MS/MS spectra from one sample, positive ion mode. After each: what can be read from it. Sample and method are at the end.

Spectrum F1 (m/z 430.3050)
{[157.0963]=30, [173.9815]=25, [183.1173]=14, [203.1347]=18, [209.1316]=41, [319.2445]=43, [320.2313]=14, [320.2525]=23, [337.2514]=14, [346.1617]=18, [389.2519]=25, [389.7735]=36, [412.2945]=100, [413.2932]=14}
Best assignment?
Neutral losses: H2O to 412.2945. Retention time: 9.9 min. Energy setting: 15.

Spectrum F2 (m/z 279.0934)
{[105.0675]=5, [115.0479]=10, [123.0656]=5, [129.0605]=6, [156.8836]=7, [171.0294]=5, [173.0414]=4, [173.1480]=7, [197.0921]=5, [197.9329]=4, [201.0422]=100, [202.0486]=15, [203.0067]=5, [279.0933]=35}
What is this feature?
Ion formula C18H16OP+; adduct and structure open. This scan alone may not settle the call. Some main peaks are unassigned, so the spectrum may be mixed. Retention time: 9.9 min. Energy setting: 15.

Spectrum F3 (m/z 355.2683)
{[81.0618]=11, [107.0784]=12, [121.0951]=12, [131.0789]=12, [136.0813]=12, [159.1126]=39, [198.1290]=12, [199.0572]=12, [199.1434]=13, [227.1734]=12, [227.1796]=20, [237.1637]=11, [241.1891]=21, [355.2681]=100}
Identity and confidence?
Formula candidates: C18H35N4O3+ (53% of fragment height). Retention time: 9.9 min. Energy setting: 15.

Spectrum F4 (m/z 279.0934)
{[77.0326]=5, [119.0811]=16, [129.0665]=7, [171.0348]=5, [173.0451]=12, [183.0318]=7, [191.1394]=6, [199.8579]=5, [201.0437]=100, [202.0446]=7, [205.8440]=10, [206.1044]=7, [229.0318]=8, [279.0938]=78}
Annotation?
[M+H]+ of C18H15OP, probably Triphenylphosphine oxide, O=P(c1ccccc1)(c1ccccc1)c1ccccc1. Class: Benzene and substituted derivatives. Retention time: 10.0 min. Energy setting: 15.
Chance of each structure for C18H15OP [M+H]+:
Triphenylphosphine oxide, O=P(c1ccccc1)(c1ccccc1)c1ccccc1, p=0.79
something else, p=0.21
Peak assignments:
279.0938 C18H16OP+ (precursor)
201.0437 C12H10OP+ (piece *P(=O)(c1ccccc1)c1ccccc1)

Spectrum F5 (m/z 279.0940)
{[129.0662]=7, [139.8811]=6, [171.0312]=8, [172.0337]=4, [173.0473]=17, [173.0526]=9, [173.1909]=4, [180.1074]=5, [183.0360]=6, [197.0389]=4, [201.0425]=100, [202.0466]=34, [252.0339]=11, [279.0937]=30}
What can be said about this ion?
Ion formula C18H16OP+; adduct and structure open. This scan alone may not settle the call. Some main peaks are unassigned, so the spectrum may be mixed. Retention time: 10.0 min. Energy setting: 15.

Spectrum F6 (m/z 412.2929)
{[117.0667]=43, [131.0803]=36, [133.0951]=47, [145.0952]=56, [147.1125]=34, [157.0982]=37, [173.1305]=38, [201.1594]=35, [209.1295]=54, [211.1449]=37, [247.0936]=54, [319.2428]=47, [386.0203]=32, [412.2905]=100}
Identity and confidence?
Not annotated. Retention time: 10.0 min. Energy setting: 15.

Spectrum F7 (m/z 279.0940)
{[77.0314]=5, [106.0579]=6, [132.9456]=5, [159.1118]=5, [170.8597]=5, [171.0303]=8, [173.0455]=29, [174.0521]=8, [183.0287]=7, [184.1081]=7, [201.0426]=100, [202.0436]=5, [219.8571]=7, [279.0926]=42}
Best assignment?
Ion formula probably C18H16OP+. This scan alone may not settle the call. Some main peaks are unassigned, so the spectrum may be mixed. Retention time: 10.0 min. Energy setting: 15.

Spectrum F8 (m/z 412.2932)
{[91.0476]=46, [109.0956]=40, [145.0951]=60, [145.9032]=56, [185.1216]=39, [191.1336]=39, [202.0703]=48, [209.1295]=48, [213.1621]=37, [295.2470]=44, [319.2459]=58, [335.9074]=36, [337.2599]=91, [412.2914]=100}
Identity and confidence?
Neutral losses: C2H5NO2 to 337.2599. Retention time: 10.0 min. Energy setting: 15.

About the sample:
Instrument: Waters SYNAPT G2-S
